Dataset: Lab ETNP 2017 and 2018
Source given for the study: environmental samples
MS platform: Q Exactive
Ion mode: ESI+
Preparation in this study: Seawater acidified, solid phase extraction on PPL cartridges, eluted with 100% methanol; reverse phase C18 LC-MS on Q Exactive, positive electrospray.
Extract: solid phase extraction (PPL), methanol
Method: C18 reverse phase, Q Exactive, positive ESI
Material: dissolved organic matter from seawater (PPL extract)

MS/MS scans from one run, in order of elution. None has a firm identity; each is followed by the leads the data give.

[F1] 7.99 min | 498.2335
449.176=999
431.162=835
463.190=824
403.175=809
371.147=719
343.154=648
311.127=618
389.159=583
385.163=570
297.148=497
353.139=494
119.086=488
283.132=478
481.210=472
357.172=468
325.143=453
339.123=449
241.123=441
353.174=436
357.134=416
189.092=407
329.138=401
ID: Likely formula C24H32O10 ([M+NH4]+, ion C24H36NO10+). Estimated probability 0.93.
Fragment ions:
- 119.086 C9H11+
- 189.092 C12H13O2+
- 241.123 C16H17O2+
- 353.139 C21H21O5+ (C3H15NO5 lost)
- 353.174 C22H25O4+ (C2H11NO6 lost)
- 385.163 C22H25O6+ (C2H11NO4 lost)
- 389.159 C21H25O7+ (C3H11NO3 lost)
- 403.175 C22H27O7+ (C2H9NO3 lost)

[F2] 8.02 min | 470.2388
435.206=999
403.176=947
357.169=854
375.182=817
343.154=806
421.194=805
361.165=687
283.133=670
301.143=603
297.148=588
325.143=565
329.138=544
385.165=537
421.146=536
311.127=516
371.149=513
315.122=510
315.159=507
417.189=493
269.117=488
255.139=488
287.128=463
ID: Ion formula C23H36NO9+; adduct and structure open.

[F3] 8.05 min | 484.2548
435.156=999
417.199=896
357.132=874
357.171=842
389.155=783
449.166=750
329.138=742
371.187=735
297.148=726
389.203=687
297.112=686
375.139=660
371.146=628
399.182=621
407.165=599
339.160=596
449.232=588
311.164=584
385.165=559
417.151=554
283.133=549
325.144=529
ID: Best ion formula, uncertain: C24H38NO9+. This scan alone may not settle the call. Some main peaks are unassigned, so the spectrum may be mixed.

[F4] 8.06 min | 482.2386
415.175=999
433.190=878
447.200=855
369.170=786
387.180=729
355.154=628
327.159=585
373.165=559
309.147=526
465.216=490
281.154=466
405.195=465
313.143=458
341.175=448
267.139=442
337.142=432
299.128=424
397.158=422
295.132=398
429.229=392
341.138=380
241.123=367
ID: Best ion formula, uncertain: C24H36NO9+. Another ion of the same compound would help confirm this. Estimated probability 0.73.
Fragment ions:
- 241.123 C16H17O2+
- 337.142 C21H21O4+ (C3H15NO5 lost)
- 341.175 C21H25O4+ (C3H11NO5 lost)
- 355.154 C21H23O5+ (C3H13NO4 lost)
- 369.170 C22H25O5+ (C2H11NO4 lost)
- 373.165 C21H25O6+ (C3H11NO3 lost)
- 387.180 C22H27O6+ (C2H9NO3 lost)
- 415.175 C23H27O7+ (CH9NO2 lost)
- 447.200 C24H31O8+ (H2O + NH3 lost)

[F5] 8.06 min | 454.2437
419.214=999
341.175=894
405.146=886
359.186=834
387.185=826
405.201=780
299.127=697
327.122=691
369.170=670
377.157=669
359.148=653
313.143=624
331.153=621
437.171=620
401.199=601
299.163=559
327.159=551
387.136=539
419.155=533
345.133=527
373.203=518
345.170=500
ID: Ion formula C23H36NO8+; adduct and structure open. This scan alone may not settle the call. Some main peaks are unassigned, so the spectrum may be mixed.

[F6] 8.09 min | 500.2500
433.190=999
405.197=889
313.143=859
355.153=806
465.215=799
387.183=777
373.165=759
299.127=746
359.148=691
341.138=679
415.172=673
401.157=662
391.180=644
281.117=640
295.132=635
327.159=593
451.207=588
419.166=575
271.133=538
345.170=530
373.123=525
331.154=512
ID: Best ion formula, uncertain: C24H38NO10+. This scan alone may not settle the call.

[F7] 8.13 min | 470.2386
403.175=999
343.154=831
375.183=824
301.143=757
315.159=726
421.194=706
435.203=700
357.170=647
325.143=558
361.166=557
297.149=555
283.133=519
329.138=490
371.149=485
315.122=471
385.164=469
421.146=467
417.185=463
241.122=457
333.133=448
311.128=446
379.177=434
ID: Ion formula C23H36NO9+; adduct and structure open.

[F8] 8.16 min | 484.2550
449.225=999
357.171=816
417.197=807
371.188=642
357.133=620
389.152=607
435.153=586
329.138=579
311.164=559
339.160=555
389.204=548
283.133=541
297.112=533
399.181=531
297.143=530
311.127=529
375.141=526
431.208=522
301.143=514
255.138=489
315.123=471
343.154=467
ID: Ion formula C24H38NO9+; adduct and structure open.

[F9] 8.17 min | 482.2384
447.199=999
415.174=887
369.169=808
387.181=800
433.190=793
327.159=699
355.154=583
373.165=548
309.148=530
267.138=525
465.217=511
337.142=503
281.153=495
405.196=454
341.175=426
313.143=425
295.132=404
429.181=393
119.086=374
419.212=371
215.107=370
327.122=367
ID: Best ion formula, uncertain: C24H36NO9+. Another ion of the same compound would help confirm this. Estimated probability 0.61.
Fragment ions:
- 119.086 C9H11+
- 215.107 C14H15O2+
- 337.142 C21H21O4+ (C3H15NO5 lost)
- 341.175 C21H25O4+ (C3H11NO5 lost)
- 355.154 C21H23O5+ (C3H13NO4 lost)
- 369.169 C22H25O5+ (C2H11NO4 lost)
- 373.165 C21H25O6+ (C3H11NO3 lost)
- 387.181 C22H27O6+ (C2H9NO3 lost)
- 415.174 C23H27O7+ (CH9NO2 lost)

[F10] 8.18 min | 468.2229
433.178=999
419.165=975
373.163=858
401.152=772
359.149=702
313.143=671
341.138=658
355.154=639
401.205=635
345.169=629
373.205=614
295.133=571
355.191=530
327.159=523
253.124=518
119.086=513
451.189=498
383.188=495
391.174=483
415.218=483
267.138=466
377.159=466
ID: Ion formula C23H34NO9+; adduct and structure open. This scan alone may not settle the call. Estimated probability 0.98.
Fragment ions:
- 119.086 C9H11+
- 327.159 C20H23O4+ (C3H11NO5 lost)
- 341.138 C20H21O5+ (C3H13NO4 lost)
- 345.169 C20H25O5+ (C3H9NO4 lost)
- 355.154 C21H23O5+ (C2H11NO4 lost)
- 355.191 C22H27O4+ (CH7NO5 lost)
- 359.149 C20H23O6+ (C3H11NO3 lost)
- 373.163 C21H25O6+ (C2H9NO3 lost)
- 377.159 C20H25O7+ (C3H9NO2 lost)
- 391.174 C21H27O7+ (C2H7NO2 lost)
- 401.205 C19H31NO8+•

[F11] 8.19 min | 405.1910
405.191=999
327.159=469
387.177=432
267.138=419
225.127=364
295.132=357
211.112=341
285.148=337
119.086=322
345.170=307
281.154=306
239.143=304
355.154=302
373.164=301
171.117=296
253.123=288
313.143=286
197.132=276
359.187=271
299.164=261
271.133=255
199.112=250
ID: Likely formula C22H28O7 ([M+H]+, ion C22H29O7+). Estimated probability 0.84.
Fragment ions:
- 119.086 C9H11+
- 171.117 C13H15+
- 197.132 C15H17+
- 199.112 C14H15O+
- 211.112 C15H15O+ (C7H14O6 lost)
- 225.127 C16H17O+ (C6H12O6 lost)
- 239.143 C17H19O+ (C5H10O6 lost)
- 253.123 C17H17O2+ (C5H12O5 lost)
- 267.138 C18H19O2+ (C4H10O5 lost)
- 271.133 C17H19O3+ (C5H10O4 lost)
- 281.154 C19H21O2+ (C3H8O5 lost)
- 285.148 C18H21O3+ (C4H8O4 lost)
- 295.132 C19H19O3+ (C3H10O4 lost)
- 299.164 C19H23O3+ (C3H6O4 lost)
- 313.143 C19H21O4+ (C3H8O3 lost)
- 327.159 C20H23O4+ (C2H6O3 lost)
- 345.170 C20H25O5+ (C2H4O2 lost)
- 355.154 C21H23O5+ (CH6O2 lost)
- 373.164 C21H25O6+ (CH4O lost)
- 405.191 C22H29O7+ (precursor)

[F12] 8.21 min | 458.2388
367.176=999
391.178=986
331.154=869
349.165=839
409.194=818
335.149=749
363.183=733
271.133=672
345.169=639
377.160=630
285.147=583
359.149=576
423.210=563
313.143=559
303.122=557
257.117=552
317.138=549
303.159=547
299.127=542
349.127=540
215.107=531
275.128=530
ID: Likely formula C22H32O9 ([M+NH4]+, ion C22H36NO9+).

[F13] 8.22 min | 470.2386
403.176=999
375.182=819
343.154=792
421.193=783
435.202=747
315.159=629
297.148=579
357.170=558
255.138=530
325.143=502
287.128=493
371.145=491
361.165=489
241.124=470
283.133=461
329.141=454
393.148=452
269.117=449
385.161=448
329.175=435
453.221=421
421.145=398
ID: Ion formula C23H36NO9+; adduct and structure open.

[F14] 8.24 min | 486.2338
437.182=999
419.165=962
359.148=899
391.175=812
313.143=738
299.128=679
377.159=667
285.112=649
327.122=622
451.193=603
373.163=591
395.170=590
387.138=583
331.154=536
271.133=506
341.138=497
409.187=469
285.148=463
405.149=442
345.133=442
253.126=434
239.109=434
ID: Ion formula C23H36NO10+; adduct and structure open.

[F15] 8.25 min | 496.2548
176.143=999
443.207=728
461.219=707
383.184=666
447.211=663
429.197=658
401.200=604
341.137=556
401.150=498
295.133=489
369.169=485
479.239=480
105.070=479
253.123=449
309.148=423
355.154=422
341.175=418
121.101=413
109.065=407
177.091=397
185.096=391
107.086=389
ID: Best ion formula, uncertain: C25H38NO9+. Estimated probability 0.81.
Fragment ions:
- 105.070 C8H9+
- 107.086 C8H11+
- 109.065 C7H9O+
- 121.101 C9H13+
- 176.143 C12H18N+
- 177.091 C11H13O2+
- 185.096 C13H13O+
- 253.123 C17H17O2+
- 369.169 C22H25O5+ (C3H13NO4 lost)
- 383.184 C23H27O5+ (C2H11NO4 lost)
- 443.207 C25H31O7+ (2 H2O + NH3 lost)

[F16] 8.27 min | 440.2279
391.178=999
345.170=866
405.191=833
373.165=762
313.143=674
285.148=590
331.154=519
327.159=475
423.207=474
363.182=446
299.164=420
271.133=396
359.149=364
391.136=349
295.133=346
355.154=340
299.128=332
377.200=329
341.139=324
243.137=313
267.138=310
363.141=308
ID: Likely formula C22H30O8 ([M+NH4]+, ion C22H34NO8+). Estimated probability 0.97.
Fragment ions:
- 243.137 C16H19O2+ (C6H15NO6 lost)
- 295.133 C19H19O3+ (C3H15NO5 lost)
- 299.164 C19H23O3+ (C3H11NO5 lost)
- 313.143 C19H21O4+ (C3H13NO4 lost)
- 327.159 C20H23O4+ (C2H11NO4 lost)
- 331.154 C19H23O5+ (C3H11NO3 lost)
- 341.139 C20H21O5+ (C2H13NO3 lost)
- 345.170 C20H25O5+ (C2H9NO3 lost)
- 355.154 C21H23O5+ (CH11NO3 lost)
- 359.149 C20H23O6+ (C2H11NO2 lost)
- 373.165 C21H25O6+ (CH9NO2 lost)
- 405.191 C22H29O7+ (H2O + NH3 lost)

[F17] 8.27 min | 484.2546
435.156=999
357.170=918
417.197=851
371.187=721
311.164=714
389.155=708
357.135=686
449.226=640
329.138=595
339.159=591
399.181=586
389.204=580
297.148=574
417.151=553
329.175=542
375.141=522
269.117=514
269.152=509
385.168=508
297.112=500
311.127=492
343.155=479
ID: Best ion formula, uncertain: C24H38NO9+. Some main peaks are unassigned, so the spectrum may be mixed.

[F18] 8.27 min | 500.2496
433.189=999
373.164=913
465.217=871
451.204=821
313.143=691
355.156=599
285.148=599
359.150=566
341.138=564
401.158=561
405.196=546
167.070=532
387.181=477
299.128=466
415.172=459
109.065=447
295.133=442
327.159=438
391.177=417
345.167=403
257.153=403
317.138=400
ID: Likely formula C24H34O10 ([M+NH4]+, ion C24H38NO10+).

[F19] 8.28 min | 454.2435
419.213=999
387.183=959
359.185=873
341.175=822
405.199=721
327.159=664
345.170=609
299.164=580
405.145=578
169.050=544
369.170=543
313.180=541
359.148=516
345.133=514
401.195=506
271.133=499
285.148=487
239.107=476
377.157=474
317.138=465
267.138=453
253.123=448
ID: Likely formula C23H32O8 ([M+NH4]+, ion C23H36NO8+).

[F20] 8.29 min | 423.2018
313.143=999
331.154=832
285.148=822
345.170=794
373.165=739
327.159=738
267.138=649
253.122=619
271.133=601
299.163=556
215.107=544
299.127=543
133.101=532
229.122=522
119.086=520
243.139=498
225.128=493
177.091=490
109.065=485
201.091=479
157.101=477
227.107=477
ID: Likely formula C22H30O8 ([M+H]+, ion C22H31O8+). Estimated probability 0.89.
Fragment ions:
- 109.065 C7H9O+
- 119.086 C9H11+
- 133.101 C10H13+
- 157.101 C12H13+
- 177.091 C11H13O2+
- 201.091 C13H13O2+
- 215.107 C14H15O2+
- 225.128 C16H17O+ (C6H14O7 lost)
- 227.107 C15H15O2+ (C7H16O6 lost)
- 229.122 C15H17O2+ (C7H14O6 lost)
- 243.139 C16H19O2+ (C6H12O6 lost)
- 271.133 C17H19O3+ (C5H12O5 lost)
- 285.148 C18H21O3+ (C4H10O5 lost)
- 299.163 C19H23O3+ (C3H8O5 lost)
- 313.143 C19H21O4+ (C3H10O4 lost)
- 327.159 C20H23O4+ (C2H8O4 lost)
- 331.154 C19H23O5+ (C3H8O3 lost)
- 345.170 C20H25O5+ (C2H6O3 lost)
- 373.165 C21H25O6+ (CH6O2 lost)

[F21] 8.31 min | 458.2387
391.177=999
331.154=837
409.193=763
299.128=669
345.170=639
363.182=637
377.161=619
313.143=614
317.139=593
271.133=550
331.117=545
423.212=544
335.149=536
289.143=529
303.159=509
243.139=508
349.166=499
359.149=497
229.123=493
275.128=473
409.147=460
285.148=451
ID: Likely formula C22H32O9 ([M+NH4]+, ion C22H36NO9+).

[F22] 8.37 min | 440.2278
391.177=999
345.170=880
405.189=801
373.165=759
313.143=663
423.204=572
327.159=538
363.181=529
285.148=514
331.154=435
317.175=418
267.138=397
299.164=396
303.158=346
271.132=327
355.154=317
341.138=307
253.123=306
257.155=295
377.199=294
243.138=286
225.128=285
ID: Likely formula C22H30O8 ([M+NH4]+, ion C22H34NO8+). Estimated probability 0.96.
Fragment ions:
- 225.128 C16H17O+
- 243.138 C16H19O2+ (C6H15NO6 lost)
- 257.155 C17H21O2+ (C5H13NO6 lost)
- 299.164 C19H23O3+ (C3H11NO5 lost)
- 303.158 C18H23O4+ (C4H11NO4 lost)
- 313.143 C19H21O4+ (C3H13NO4 lost)
- 317.175 C19H25O4+ (C3H9NO4 lost)
- 327.159 C20H23O4+ (C2H11NO4 lost)
- 331.154 C19H23O5+ (C3H11NO3 lost)
- 341.138 C20H21O5+ (C2H13NO3 lost)
- 345.170 C20H25O5+ (C2H9NO3 lost)
- 355.154 C21H23O5+ (CH11NO3 lost)
- 363.181 C20H27O6+ (C2H7NO2 lost)
- 373.165 C21H25O6+ (CH9NO2 lost)
